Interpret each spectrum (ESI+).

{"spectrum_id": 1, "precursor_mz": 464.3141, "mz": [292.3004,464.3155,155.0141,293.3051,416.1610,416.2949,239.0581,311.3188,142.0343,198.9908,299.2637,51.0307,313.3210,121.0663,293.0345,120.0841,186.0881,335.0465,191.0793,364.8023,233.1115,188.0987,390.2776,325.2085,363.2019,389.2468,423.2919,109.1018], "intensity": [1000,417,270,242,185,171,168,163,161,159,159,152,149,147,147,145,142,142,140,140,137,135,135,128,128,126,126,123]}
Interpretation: Composition C23H47NO6P+; not identified further. A better scan would help confirm this. tR 6.9 min.

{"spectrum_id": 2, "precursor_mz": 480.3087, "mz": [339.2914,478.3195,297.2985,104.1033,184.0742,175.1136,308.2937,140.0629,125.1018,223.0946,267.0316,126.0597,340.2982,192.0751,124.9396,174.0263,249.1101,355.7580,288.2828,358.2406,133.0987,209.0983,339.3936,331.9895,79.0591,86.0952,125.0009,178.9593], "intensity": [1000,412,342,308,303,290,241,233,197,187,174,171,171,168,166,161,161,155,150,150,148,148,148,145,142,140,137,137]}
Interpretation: Composition C23H47NO7P+; not identified further. A better scan would help confirm this. tR 6.6 min.

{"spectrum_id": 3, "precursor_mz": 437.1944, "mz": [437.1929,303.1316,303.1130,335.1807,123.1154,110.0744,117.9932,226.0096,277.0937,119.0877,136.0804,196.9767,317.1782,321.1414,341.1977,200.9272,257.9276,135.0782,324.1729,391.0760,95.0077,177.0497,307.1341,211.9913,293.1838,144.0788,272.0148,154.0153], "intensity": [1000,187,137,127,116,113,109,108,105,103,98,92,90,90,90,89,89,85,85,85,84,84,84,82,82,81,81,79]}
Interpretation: Tentative composition C24H30NaO6+. A better scan would help confirm this. tR 5.7 min.

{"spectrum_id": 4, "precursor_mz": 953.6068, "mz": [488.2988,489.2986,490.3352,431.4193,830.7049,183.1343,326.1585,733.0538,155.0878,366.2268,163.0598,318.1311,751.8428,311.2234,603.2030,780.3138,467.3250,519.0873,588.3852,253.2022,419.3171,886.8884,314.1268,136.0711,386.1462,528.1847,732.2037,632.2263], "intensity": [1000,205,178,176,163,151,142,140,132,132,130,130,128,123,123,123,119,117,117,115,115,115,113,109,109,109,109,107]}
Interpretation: Tentative composition C52H86N2NaO12+. A better scan would help confirm this. Estimated probability 0.73. tR 5.1 min.
Peak assignments: 528.1847 = C25H31NNaO10+; 419.3171 = C26H43O4+; 183.1343 = C9H20NaO2+; 163.0598 = C6H11O5+

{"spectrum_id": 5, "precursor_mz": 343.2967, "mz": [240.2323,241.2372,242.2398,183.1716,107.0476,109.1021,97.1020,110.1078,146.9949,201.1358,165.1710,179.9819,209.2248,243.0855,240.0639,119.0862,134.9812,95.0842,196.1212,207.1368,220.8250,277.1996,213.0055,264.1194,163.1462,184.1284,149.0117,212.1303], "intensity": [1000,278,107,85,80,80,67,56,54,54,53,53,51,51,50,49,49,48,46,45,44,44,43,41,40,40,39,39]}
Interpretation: Tentative composition C19H39N2O3+. Estimated probability 0.85. tR 5.5 min.
Peak assignments: 240.2323 = C15H30NO+; 209.2248 = C15H29+; 119.0862 = C9H11+; 109.1021 = C8H13+; 97.1020 = C7H13+

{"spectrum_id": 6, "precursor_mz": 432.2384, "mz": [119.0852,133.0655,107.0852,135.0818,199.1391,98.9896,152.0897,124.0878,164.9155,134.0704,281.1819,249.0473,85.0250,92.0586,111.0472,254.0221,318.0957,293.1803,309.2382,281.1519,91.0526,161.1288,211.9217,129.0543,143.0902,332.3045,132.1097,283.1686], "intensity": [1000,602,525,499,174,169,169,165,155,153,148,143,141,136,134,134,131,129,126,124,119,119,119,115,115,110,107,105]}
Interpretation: Tentative composition C24H34NO6+. tR 5.9 min.

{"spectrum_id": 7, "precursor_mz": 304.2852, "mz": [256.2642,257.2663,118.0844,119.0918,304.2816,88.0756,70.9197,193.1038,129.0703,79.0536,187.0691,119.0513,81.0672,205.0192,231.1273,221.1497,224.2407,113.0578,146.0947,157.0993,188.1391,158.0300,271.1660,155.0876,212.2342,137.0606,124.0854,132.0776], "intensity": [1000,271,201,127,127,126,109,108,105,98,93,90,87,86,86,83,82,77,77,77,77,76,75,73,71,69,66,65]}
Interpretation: Tentative composition C17H38NO3+. Estimated probability 0.81. tR 6.0 min.
Peak assignments: 304.2816 = precursor; 256.2642 = C16H34NO+ (CH4O2 lost); 88.0756 = C4H10NO+; 79.0536 = C6H7+

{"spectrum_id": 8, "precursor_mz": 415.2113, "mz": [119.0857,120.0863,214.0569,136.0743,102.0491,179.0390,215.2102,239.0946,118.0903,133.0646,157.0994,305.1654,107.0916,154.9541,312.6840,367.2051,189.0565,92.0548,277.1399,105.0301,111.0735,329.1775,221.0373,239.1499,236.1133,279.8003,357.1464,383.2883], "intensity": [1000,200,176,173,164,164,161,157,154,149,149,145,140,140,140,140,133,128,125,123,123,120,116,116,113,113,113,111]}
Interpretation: Composition C24H31O6+; not identified further. A better scan would help confirm this. Some main peaks are unassigned, so the spectrum may be mixed. tR 5.1 min.

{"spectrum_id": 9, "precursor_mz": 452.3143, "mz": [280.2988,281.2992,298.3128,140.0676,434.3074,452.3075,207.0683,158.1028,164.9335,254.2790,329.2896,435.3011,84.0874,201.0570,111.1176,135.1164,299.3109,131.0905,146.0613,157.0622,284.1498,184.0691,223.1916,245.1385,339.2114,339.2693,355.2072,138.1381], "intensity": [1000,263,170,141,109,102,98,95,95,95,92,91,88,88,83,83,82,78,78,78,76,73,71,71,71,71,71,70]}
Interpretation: Tentative composition C22H47NO6P+. Estimated probability 0.66. tR 7.2 min.
Peak assignments: 280.2988 = C19H38N+; 157.0622 = C4H14O4P+; 135.1164 = C10H15+; 111.1176 = C8H15+

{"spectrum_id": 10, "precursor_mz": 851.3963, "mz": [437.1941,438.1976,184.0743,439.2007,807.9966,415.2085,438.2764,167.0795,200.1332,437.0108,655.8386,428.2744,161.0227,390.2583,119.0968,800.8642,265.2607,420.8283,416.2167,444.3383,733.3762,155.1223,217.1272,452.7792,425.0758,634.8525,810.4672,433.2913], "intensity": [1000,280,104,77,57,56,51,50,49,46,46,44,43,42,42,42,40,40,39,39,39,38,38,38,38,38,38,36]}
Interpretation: Tentative composition C48H60NaO12+. A better scan would help confirm this. Estimated probability 0.73. tR 6.0 min.
Peak assignments: 161.0227 = C9H5O3+

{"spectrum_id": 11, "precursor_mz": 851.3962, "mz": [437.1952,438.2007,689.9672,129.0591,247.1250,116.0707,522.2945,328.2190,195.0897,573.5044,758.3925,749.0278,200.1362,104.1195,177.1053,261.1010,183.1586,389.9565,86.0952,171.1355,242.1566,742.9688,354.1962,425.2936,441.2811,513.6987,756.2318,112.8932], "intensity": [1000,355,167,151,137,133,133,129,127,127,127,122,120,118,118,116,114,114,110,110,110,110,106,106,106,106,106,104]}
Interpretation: Low-mass fragments fit 116.0707 C5H10NO2+. tR 5.4 min.

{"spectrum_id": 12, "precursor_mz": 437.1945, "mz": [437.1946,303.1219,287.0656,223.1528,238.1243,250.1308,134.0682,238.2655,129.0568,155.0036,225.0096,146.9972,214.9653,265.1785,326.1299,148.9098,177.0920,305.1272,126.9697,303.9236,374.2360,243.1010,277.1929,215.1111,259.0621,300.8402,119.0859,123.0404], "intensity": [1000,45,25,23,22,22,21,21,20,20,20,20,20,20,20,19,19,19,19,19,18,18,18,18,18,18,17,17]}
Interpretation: Tentative composition C24H30NaO6+. A better scan would help confirm this. tR 6.2 min.

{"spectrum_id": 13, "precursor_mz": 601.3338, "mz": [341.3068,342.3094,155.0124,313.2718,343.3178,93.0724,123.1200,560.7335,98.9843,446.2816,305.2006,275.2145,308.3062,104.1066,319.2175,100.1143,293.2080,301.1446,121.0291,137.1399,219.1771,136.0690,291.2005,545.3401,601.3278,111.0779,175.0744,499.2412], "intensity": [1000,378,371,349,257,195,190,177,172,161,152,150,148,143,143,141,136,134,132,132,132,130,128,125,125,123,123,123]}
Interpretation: A weak lead: LPI 18:0, C27H53O12P, [M+H]+. tR 7.0 min.

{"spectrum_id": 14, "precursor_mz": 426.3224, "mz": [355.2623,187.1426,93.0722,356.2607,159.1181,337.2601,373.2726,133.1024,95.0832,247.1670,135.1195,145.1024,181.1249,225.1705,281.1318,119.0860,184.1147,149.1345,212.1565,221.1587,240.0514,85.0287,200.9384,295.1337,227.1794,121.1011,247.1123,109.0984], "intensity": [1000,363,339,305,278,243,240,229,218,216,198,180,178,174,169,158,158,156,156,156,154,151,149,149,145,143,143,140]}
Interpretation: Composition C24H44NO5+; not identified further. tR 5.6 min.

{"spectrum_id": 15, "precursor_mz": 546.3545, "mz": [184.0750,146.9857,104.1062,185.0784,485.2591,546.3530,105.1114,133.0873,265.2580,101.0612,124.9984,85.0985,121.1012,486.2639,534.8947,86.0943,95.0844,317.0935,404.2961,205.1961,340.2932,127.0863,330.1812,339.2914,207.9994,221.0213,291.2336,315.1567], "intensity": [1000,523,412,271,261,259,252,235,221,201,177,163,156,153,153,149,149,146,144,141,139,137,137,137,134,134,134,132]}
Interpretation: A weak lead: LPC 20:3, C28H52NO7P, [M+H]+. tR 6.8 min.

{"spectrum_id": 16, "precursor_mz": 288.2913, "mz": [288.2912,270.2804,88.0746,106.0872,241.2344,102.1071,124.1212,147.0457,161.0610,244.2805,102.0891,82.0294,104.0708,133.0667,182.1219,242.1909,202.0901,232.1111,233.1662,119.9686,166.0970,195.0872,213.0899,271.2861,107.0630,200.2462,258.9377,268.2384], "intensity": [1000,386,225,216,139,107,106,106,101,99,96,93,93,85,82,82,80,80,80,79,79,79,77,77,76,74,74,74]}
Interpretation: Tentative composition C17H38NO2+. tR 5.6 min.

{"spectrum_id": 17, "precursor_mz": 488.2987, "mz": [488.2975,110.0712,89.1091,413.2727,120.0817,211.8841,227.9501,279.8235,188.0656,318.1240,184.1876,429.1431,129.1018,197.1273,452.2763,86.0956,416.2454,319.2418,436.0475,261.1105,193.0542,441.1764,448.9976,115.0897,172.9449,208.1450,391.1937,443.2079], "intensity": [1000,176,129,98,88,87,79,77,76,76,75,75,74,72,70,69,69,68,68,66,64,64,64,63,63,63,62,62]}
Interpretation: Tentative composition C26H43NNaO6+. A better scan would help confirm this. tR 4.9 min.

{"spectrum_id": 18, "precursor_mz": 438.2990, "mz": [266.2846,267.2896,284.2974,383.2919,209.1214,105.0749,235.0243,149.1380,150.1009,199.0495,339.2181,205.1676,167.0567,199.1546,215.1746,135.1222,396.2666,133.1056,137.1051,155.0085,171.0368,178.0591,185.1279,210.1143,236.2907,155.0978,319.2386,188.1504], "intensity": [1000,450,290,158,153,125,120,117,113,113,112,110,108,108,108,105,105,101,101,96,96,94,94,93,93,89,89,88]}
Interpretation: Composition C21H45NO6P+; not identified further. A better scan would help confirm this. tR 6.6 min.

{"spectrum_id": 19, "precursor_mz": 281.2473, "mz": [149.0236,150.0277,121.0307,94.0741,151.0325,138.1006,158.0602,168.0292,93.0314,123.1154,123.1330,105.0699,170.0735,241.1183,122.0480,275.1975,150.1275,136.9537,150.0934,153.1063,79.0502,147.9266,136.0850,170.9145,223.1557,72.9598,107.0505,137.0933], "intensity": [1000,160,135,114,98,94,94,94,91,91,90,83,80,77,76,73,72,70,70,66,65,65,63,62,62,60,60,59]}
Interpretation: Tentative composition C18H33O2+. Some main peaks are unassigned, so the spectrum may be mixed. tR 7.2 min.

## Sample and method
Source given for the study: Pseudomonas aeruginosa group
Acquired on: maXis
Health: cystic fibrosis
Material: sputum (uncultured)
Study: WinCF pH Experiments
